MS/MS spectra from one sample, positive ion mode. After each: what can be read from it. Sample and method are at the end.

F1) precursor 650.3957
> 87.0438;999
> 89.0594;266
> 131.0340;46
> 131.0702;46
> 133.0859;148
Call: [M+NH4]+ of C28H56O15, probably CC(=O)OCCOCCOCCOCCOCCOCCOCCOCCOCCOCCOCCOCCOCCO. Likely class: Carboxylic acids and derivatives. Eluted at 8.7 min.
Structure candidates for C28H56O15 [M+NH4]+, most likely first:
CC(=O)OCCOCCOCCOCCOCCOCCOCCOCCOCCOCCOCCOCCOCCO: 75%
none of these: 25%
Fragment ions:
133.0859: C6H13O3+
131.0702: C6H11O3+
131.0340: C5H7O4+
89.0594: C4H9O2+
87.0438: C4H7O2+

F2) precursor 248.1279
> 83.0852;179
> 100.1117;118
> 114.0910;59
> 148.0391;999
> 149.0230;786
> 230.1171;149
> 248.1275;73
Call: [M+H]+ of C14H17NO3, probably 2-(cyclohexylcarbamoyl)benzoic acid, O=C(O)c1ccccc1C(=O)NC1CCCCC1. Likely class: Benzene and substituted derivatives. Eluted at 9.0 min.
Structure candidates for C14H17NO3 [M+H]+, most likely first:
2-(cyclohexylcarbamoyl)benzoic acid, O=C(O)c1ccccc1C(=O)NC1CCCCC1: 76%
none of these: 24%
Fragment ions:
248.1275: C14H18NO3+ (precursor)
230.1171: C14H16NO2+ (H2O lost)
149.0230: C8H5O3+ (C6H13N lost)
148.0391: C8H6NO2+ (C6H12O lost)
114.0910: C6H12NO+ (C8H6O2 lost)
100.1117: C6H14N+ (C8H4O3 lost)
83.0852: C6H11+ (C8H7NO3 lost)

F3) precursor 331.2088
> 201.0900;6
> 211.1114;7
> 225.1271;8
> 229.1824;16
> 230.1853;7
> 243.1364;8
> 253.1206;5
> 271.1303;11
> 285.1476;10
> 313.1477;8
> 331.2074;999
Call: Ion formula C15H32NaO6+; adduct and structure open. This ion alone may not settle the call. Eluted at 8.6 min.

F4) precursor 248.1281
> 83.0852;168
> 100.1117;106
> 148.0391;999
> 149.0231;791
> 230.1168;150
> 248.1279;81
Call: [M+H]+ of C14H17NO3, probably 2-(cyclohexylcarbamoyl)benzoic acid, O=C(O)c1ccccc1C(=O)NC1CCCCC1. Eluted at 8.9 min.
Structure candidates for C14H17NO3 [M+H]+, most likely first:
2-(cyclohexylcarbamoyl)benzoic acid, O=C(O)c1ccccc1C(=O)NC1CCCCC1: 76%
none of these: 24%
Fragment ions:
248.1279: C14H18NO3+ (precursor)
230.1168: C14H16NO2+ (H2O lost)
149.0231: C8H5O3+ (C6H13N lost)
148.0391: C8H6NO2+ (C6H12O lost)
100.1117: C6H14N+ (C8H4O3 lost)
83.0852: C6H11+ (C8H7NO3 lost)

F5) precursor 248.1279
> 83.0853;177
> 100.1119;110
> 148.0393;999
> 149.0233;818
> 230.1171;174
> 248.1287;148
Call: [M+H]+ of C14H17NO3, probably 2-(cyclohexylcarbamoyl)benzoic acid, O=C(O)c1ccccc1C(=O)NC1CCCCC1. Likely class: Benzene and substituted derivatives. Eluted at 8.9 min.
Structure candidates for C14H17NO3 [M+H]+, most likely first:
2-(cyclohexylcarbamoyl)benzoic acid, O=C(O)c1ccccc1C(=O)NC1CCCCC1: 76%
none of these: 24%
Fragment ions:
248.1287: C14H18NO3+ (precursor)
230.1171: C14H16NO2+ (H2O lost)
149.0233: C8H5O3+ (C6H13N lost)
148.0393: C8H6NO2+ (C6H12O lost)
100.1119: C6H14N+ (C8H4O3 lost)
83.0853: C6H11+ (C8H7NO3 lost)

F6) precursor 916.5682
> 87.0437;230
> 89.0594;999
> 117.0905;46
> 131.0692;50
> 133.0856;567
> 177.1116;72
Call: [M+NH4]+ of C40H82O21, probably OCCOCCOCCOCCOCCOCCOCCOCCOCCOCCOCCOCCOCCOCCOCCOCCOCCOCCOCCOCCO. Likely class: Organooxygen compounds. Eluted at 8.9 min.
Structure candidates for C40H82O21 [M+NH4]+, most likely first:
OCCOCCOCCOCCOCCOCCOCCOCCOCCOCCOCCOCCOCCOCCOCCOCCOCCOCCOCCOCCO: 77%
none of these: 23%
Fragment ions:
177.1116: C8H17O4+
133.0856: C6H13O3+
131.0692: C6H11O3+
117.0905: C6H13O2+
89.0594: C4H9O2+
87.0437: C4H7O2+

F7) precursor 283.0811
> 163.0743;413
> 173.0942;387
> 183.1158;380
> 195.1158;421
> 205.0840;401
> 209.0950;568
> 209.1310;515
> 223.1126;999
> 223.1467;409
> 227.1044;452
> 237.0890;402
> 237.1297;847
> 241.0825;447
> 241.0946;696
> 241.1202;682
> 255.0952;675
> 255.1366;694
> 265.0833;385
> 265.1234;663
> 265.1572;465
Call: Ion formula C13H15O7+; adduct and structure open. This scan alone may not settle the call. Eluted at 8.9 min.

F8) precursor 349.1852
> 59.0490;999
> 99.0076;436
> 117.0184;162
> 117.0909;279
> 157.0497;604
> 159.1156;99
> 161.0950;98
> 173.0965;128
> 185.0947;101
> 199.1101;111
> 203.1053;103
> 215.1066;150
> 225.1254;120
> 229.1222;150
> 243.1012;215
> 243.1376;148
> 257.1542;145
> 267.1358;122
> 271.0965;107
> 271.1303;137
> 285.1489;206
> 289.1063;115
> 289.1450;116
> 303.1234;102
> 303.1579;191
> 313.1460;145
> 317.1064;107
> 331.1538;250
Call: Fragments with one fitting formula: 157.0497 C7H9O4+, 117.0909 C6H13O2+, 117.0184 C4H5O4+, 99.0076 C4H3O3+, 59.0490 C3H7O+. Eluted at 8.6 min.

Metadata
Source given for the study: environmental samples
Acquired on: Q Exactive
Preparation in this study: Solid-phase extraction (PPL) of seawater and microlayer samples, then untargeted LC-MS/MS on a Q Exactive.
Material: dissolved organic matter
Extract: solid-phase extraction (PPL)
Setting: seaspray mesocosm
Dataset: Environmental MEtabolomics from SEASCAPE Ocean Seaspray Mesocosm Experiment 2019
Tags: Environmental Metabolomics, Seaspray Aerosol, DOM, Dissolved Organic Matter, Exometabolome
